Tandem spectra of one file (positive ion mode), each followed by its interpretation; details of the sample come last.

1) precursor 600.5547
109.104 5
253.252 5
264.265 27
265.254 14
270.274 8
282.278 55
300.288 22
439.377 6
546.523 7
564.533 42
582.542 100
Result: Ion C36H74NO5+, likely [M+H]+ of C36H73NO5; structure open. Class: Sphingolipids. Estimated probability 0.98. Observed at 11.5 min.
Peak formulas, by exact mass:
253.252 = C17H33O+
265.254 = C18H33O+
282.278 = C18H36NO+
300.288 = C18H38NO2+
546.523 = C36H68NO2+ (3 H2O lost)
564.533 = C36H70NO3+ (2 H2O lost)
582.542 = C36H72NO4+ (H2O lost)

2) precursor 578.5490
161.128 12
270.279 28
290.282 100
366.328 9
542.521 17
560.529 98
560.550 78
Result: Ion formula C37H72NO3+; adduct and structure open. A better scan would help confirm this. Observed at 11.5 min.

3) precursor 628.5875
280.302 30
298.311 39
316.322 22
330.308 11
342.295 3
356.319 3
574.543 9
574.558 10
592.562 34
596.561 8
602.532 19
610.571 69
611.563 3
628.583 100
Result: Ion formula C38H78NO5+; adduct and structure open. Class: Sphingolipids. Estimated probability 1.00. Observed at 11.7 min.
Peak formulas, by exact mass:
280.302 = C19H38N+
298.311 = C19H40NO+
316.322 = C19H42NO2+
356.319 = C21H42NO3+
574.543 = C34H72NO5+ (C4H6 lost)
574.558 = C38H72NO2+ (3 H2O lost)
592.562 = C38H74NO3+ (2 H2O lost)
596.561 = C37H74NO4+ (CH4O lost)
611.563 = C38H75O5+ (NH3 lost)
628.583 = C38H78NO5+ precursor

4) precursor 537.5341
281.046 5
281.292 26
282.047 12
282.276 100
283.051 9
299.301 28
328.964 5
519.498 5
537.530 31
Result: Ion formula C34H69N2O2+; adduct and structure open. A better scan would help confirm this. Some main peaks are unassigned, so the spectrum may be mixed. Observed at 11.5 min.

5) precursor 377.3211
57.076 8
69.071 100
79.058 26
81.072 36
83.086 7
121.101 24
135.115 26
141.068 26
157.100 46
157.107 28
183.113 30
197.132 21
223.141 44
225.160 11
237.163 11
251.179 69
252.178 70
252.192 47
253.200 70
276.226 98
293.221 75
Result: Low-mass fragments fit 121.101 C9H13+, 83.086 C6H11+, 69.071 C5H9+. Observed at 11.5 min.

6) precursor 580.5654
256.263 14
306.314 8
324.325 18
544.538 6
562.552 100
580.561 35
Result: Tentatively the lipid Cer 37:1;O2 (C37H73NO3, [M+H]+). Estimated probability 0.54. Observed at 11.8 min.
Peak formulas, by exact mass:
256.263 = C16H34NO+
306.314 = C21H40N+
324.325 = C21H42NO+
562.552 = C37H72NO2+ (H2O lost)
580.561 = C37H74NO3+ precursor

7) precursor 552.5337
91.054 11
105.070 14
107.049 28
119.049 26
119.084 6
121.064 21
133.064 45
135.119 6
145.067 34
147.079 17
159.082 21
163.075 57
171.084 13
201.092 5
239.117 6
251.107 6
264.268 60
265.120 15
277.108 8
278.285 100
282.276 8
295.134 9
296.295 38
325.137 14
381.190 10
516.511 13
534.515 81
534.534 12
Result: Ion C35H70NO3+, likely [M+H]+ of C35H69NO3; structure open. Estimated probability 0.97. Observed at 11.4 min.
Peak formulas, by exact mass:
91.054 = C7H7+
105.070 = C8H9+
107.049 = C7H7O+
119.049 = C8H7O+
121.064 = C8H9O+
133.064 = C9H9O+
264.268 = C18H34N+
278.285 = C19H36N+
296.295 = C19H38NO+
516.511 = C35H66NO+ (2 H2O lost)

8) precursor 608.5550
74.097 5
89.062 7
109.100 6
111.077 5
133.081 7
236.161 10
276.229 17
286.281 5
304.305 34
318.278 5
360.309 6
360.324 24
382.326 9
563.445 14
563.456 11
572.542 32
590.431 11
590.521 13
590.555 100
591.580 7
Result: Tentatively the lipid Cer 38:2;O3 (C38H73NO4, [M+H]+). A better scan would help confirm this. Estimated probability 0.67. Observed at 11.6 min.
Peak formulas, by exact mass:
74.097 = C4H12N+
109.100 = C8H13+
318.278 = C21H36NO+
360.309 = C20H42NO4+
572.542 = C38H70NO2+ (2 H2O lost)
590.555 = C38H72NO3+ (H2O lost)

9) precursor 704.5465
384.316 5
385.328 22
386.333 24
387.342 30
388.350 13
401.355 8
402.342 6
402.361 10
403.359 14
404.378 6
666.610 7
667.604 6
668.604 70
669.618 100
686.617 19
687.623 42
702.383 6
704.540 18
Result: Ion formula probably C40H75NNaO7+. Another ion of the same compound would help confirm this. Observed at 11.6 min.

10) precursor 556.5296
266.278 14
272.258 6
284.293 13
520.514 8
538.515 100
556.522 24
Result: Likely the lipid Cer 34:0;O3 (C34H69NO4, [M+H]+). Estimated probability 0.87. Observed at 11.4 min.
Peak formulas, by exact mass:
272.258 = C16H34NO2+
284.293 = C18H38NO+
520.514 = C34H66NO2+ (2 H2O lost)
538.515 = C34H68NO3+ (H2O lost)

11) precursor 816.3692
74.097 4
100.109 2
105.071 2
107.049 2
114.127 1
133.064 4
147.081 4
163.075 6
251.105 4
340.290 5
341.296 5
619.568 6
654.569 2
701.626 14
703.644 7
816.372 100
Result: Low-mass fragments fit 114.127 C7H16N+, 105.071 C8H9+, 74.097 C4H12N+. Observed at 11.6 min.

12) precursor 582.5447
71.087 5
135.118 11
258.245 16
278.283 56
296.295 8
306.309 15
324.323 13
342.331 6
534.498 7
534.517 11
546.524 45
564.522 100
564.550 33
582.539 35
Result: Ion formula C36H72NO4+; adduct and structure open. Observed at 11.4 min.

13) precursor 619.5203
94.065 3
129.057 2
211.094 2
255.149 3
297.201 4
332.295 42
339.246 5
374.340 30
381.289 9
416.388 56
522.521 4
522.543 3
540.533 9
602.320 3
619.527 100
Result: Ion C41H67N2O2+, likely [M+H]+ of C41H66N2O2; structure open. Class: Benzene and substituted derivatives. Estimated probability 0.89. Observed at 11.6 min.
Ranked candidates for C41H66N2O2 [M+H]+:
CCCCCCCCCCCCCCCC(=O)N(C(=O)Nc1c(C(C)C)cccc1C(C)C)c1c(C(C)C)cccc1C(C)C (in silico) (0.16)
not listed (0.84)
Peak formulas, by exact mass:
94.065 = C6H8N+
255.149 = C16H19N2O+
332.295 = C22H38NO+
339.246 = C22H31N2O+
374.340 = C25H44NO+
381.289 = C25H37N2O+
416.388 = C28H50NO+
619.527 = C41H67N2O2+ precursor

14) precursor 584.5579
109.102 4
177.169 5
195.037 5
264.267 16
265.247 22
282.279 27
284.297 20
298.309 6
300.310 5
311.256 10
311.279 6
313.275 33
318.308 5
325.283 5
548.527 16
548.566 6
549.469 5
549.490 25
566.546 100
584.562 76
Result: Ion C36H74NO4+, likely [M+H]+ of C36H73NO4; structure open. Class: Sphingolipids. Estimated probability 0.97. Observed at 11.6 min.
Peak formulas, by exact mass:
109.102 = C8H13+
264.267 = C18H34N+
282.279 = C18H36NO+
284.297 = C18H38NO+
298.309 = C19H40NO+
311.256 = C19H35O3+
313.275 = C19H37O3+
566.546 = C36H72NO3+ (H2O lost)
584.562 = C36H74NO4+ precursor

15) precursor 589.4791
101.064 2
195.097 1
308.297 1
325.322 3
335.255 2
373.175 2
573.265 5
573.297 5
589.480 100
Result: Ion formula C35H66NaO5+; adduct and structure open. Another ion of the same compound would help confirm this. Observed at 11.5 min.

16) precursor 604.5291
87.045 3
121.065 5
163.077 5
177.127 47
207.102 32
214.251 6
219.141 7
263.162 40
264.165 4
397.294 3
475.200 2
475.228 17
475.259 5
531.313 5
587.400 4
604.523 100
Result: Likely the lipid Cer 36:1;O3 (C36H71NO4, [M+Na]+). Another ion of the same compound would help confirm this. Estimated probability 0.86. Observed at 11.4 min.
Peak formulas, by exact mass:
87.045 = C4H7O2+
121.065 = C8H9O+
177.127 = C12H17O+
604.523 = C36H71NNaO4+ precursor

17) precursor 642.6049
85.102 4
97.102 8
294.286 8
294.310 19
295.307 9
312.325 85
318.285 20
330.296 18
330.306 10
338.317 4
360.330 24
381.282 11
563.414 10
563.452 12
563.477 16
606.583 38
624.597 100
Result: Ion C39H80NO5+, likely [M+H]+ of C39H79NO5; structure open. Class: Sphingolipids. A better scan would help confirm this. Estimated probability 0.92. Observed at 11.7 min.
Peak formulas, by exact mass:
85.102 = C6H13+
97.102 = C7H13+
312.325 = C20H42NO+
606.583 = C39H76NO3+ (2 H2O lost)
624.597 = C39H78NO4+ (H2O lost)

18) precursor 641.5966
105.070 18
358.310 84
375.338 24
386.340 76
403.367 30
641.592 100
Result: Candidate ion formulas, none certain: C42H77N2O2+, score 0.71. If C42H77N2O2+: fragment formulas: 403.367 C26H47N2O+, 386.340 C26H44NO+, 375.338 C24H43N2O+, 358.310 C24H40NO+, 105.070 C8H9+. Observed at 11.8 min.

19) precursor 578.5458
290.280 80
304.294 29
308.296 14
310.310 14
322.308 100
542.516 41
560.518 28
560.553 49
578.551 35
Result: Ion C37H72NO3+, likely [M+H]+ of C37H71NO3; structure open. Observed at 11.7 min.

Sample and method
MS platform: TripleTOF 5600
Study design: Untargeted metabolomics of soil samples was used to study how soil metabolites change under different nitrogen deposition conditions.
Method: positive mode, TripleTOF 5600
Run type: pooled QC
Project: Nitrogen deposition soil samples
